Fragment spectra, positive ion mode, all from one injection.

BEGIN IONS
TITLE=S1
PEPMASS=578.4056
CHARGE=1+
70.0655 72 C4H8N+
105.0700 72 C8H9+
114.0907 53 C6H12NO+
126.1275 53 C8H16N+
147.1165 65 C11H15+
159.1172 68 C12H15+
161.1329 107 C12H17+
255.2103 151 C19H27+
346.2818 58
560.3975 100
578.4055 999 C33H56NO7+ precursor
END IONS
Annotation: Ion C33H56NO7+, likely [M+H]+ of C33H55NO7; structure open. Class: Steroids and steroid derivatives. (p = 0.90). Retention 204 s.
Candidates for C33H55NO7 [M+H]+, with the chance of each: CC1CCC2(NC1)OC1CC3C4CCC5CC(OC6OC(CO)C(O)C(O)C6O)CCC5(C)C4CCC3(C)C1C2C: 0.46; none of these: 0.54

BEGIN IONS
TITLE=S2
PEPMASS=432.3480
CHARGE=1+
70.9578 22
84.0810 68 C5H10N+
112.0757 183 C6H10NO+
161.1327 79 C12H17+
174.9028 27
209.2400 25
255.2103 31
273.2225 40 C19H29O+
318.2314 28
378.3930 25
388.3994 28
414.3369 999 C27H44NO2+ (H2O lost)
END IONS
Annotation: [M+H]+ of C27H45NO3; a weak lead is CC1CNC2C(C)C3C(CC4C5CCC6CC(O)CCC6(C)C5CCC43C)OC2(O)C1 or something close to it. Class: Steroids and steroid derivatives. (p = 0.51). Retention 216 s.
Candidates for C27H45NO3 [M+H]+, with the chance of each: CC1CNC2C(C)C3C(CC4C5CCC6CC(O)CCC6(C)C5CCC43C)OC2(O)C1: 0.18; CC1CNC2(CC1O)OC1CC3C4CCC5CC(O)CCC5(C)C4CCC3(C)C1C2C: 0.06; Peimine, CC1CCC2N(C1)CC1C3CC4C(CC(O)C5CC(O)CCC54C)C3CCC1C2(C)O: 0.03; none of these: 0.73

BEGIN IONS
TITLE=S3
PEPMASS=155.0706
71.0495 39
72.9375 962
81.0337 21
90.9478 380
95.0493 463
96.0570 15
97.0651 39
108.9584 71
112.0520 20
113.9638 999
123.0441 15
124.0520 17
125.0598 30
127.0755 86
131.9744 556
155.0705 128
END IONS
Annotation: The ion is C8H11O3+. Much of the strong signal is not assigned to this ion. Retention 283 s.

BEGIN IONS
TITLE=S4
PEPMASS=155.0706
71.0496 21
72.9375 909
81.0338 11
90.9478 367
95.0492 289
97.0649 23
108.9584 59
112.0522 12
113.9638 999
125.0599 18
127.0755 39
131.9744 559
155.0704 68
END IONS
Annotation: The ion is C8H11O3+. Much of the strong signal is not assigned to this ion. Retention 254 s.

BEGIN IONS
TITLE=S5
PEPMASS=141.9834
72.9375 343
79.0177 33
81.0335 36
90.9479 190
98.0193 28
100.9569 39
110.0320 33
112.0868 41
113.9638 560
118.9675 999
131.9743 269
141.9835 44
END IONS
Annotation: Likely inorganic or metal-containing ion. (p = 0.80). Retention 294 s.

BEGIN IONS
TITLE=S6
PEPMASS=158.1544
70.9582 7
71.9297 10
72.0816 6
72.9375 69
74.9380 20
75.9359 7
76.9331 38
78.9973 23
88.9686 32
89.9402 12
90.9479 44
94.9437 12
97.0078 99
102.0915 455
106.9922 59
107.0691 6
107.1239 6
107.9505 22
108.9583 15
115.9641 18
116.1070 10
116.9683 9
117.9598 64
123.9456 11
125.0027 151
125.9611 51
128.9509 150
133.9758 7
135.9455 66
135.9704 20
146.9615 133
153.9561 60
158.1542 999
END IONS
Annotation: Ion formula probably C9H20NO+. Retention 291 s.

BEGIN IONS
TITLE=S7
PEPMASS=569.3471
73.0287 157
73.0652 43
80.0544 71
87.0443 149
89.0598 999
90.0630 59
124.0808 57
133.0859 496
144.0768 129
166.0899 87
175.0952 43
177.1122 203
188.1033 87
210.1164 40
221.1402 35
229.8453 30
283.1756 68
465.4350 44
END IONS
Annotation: Low-mass fragments fit 144.0768 C5H10N3O2+, 133.0859 C6H13O3+, 89.0598 C4H9O2+, 87.0443 C4H7O2+, 73.0287 C3H5O2+. Often a marker: 133.0859 (polyethylene glycol unit), 89.0598 (polyethylene glycol unit); isomers are possible. No formula scored well. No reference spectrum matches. Retention 198 s.

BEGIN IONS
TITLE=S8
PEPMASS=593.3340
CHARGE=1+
91.9607 33
164.0708 62 C9H10NO2+
212.1297 77
225.1388 54 C15H17N2+
271.1443 74 C16H19N2O2+
285.1592 293 C17H21N2O2+
343.1663 522 C19H23N2O4+
344.1732 999 C19H24N2O4+•
468.2492 137 C26H34N3O5+
469.2584 79 C28H37O6+
553.4500 40
593.3337 567 C33H45N4O6+ precursor
END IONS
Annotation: Ion C33H45N4O6+, likely [M+H]+ of C33H44N4O6; structure open. Class: Tetrapyrroles and derivatives. (p = 0.73). Retention 183 s.
Candidates for C33H44N4O6 [M+H]+, with the chance of each: CCC1=C(C)C(Cc2[nH]c(C=C3N=C(CC4NC(=O)C(C)C4CC)C(C)=C3CCC(=O)O)c(CCC(=O)O)c2C)NC1=O (in silico): 0.16; none of these: 0.84

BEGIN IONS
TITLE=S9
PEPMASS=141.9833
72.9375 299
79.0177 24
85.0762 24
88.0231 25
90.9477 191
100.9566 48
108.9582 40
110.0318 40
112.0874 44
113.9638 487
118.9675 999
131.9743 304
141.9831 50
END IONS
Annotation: Likely inorganic or metal-containing ion. (p = 0.80). Retention 280 s.

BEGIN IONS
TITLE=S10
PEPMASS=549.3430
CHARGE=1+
227.1541 54 C15H19N2+
271.1445 60 C16H19N2O2+
299.1754 478 C18H23N2O2+
300.1832 999 C18H24N2O2+•
425.2668 103 C25H35N3O3+•
471.0710 57
549.3414 698 C32H45N4O4+ precursor
END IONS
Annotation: Ion formula probably C32H45N4O4+. This scan alone may not settle the call. (p = 0.60). Retention 231 s.

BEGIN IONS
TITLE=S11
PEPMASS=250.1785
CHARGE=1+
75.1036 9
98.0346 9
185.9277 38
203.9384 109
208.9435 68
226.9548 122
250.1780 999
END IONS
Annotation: The ion is C13H25NNaO2+. This ion alone may not settle the call. Retention 297 s.

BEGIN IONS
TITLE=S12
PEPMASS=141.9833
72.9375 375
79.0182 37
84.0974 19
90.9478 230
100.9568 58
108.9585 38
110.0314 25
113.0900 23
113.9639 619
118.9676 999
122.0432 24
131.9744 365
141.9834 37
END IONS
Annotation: Likely inorganic or metal-containing ion. (p = 0.80). Retention 263 s.

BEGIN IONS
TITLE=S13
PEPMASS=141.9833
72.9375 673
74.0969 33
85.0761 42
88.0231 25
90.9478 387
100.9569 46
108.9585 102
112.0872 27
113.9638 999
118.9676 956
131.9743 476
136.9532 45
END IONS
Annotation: Likely inorganic or metal-containing ion. (p = 0.80). Retention 230 s.

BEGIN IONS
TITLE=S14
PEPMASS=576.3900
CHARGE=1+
73.0287 26 C3H5O2+
79.0544 14 C6H7+
81.0700 39 C6H9+
83.0852 12 C6H11+
85.0286 55 C4H5O2+
91.0391 64 C3H7O3+
91.0543 14 C7H7+
93.0701 13 C7H9+
95.0855 37 C7H11+
97.0286 25 C5H5O2+
105.0700 36 C8H9+
107.0857 30 C8H11+
109.1010 18 C8H13+
112.1121 26 C7H14N+
117.0696 12 C9H9+
119.0853 23 C9H11+
121.1012 26
124.1119 21 C8H14N+
127.0390 15 C6H7O3+
133.1013 32 C10H13+
135.1169 44 C10H15+
140.1066 13 C8H14NO+
142.1229 38 C8H16NO+
145.1014 47 C11H13+
147.1171 75 C11H15+
149.1322 11 C11H17+
159.1164 59 C12H15+
161.1325 145 C12H17+
173.1327 38 C13H17+
199.1490 14 C15H19+
227.1788 13 C17H23+
255.2109 240 C19H27+
396.3254 32 C27H42NO+
414.3369 31 C27H44NO2+
435.2739 20 C25H39O6+
576.3893 999 C33H54NO7+ precursor
END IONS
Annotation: Ion C33H54NO7+, likely [M+H]+ of C33H53NO7; structure open. Class: Steroids and steroid derivatives. (p = 0.89). Retention 149 s.

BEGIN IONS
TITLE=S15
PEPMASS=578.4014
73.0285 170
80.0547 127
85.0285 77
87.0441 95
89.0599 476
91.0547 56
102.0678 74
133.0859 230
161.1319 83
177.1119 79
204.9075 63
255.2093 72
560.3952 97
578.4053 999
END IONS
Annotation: Low-mass fragments fit 133.0859 C6H13O3+, 91.0547 C7H7+, 89.0599 C4H9O2+, 87.0441 C4H7O2+, 85.0285 C4H5O2+, 73.0285 C3H5O2+. Often a marker: 133.0859 (polyethylene glycol unit), 89.0599 (polyethylene glycol unit); isomers are possible. No formula scored well. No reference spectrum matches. Retention 200 s.

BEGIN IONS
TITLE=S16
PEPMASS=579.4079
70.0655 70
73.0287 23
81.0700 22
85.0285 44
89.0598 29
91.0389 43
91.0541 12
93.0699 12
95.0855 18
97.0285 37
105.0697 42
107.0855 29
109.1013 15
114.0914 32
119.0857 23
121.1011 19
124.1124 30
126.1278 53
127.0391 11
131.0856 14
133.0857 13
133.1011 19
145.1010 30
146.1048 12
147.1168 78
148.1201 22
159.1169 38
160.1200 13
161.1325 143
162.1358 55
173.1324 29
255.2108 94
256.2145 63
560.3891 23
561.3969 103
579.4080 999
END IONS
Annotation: [M+H]+ of C33H55NO7; a weak lead is CC1CCC2(NC1)OC1CC3C4CCC5CC(OC6OC(CO)C(O)C(O)C6O)CCC5(C)C4CCC3(C)C1C2C or something close to it. Class: Steroids and steroid derivatives. The selected precursor is its M+1 isotope peak. (p = 0.58). Retention 166 s.

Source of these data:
The study covers: Homo sapiens, Solanum lycopersicum
Acquired on: Q Exactive
Method: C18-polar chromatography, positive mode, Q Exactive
Material: mixture of extracts
Group: mixture percent fecal 1_fecal 2_tomato_serum: 50_0_50_0
Extract: 70/30 methanol/water, SPE
Project: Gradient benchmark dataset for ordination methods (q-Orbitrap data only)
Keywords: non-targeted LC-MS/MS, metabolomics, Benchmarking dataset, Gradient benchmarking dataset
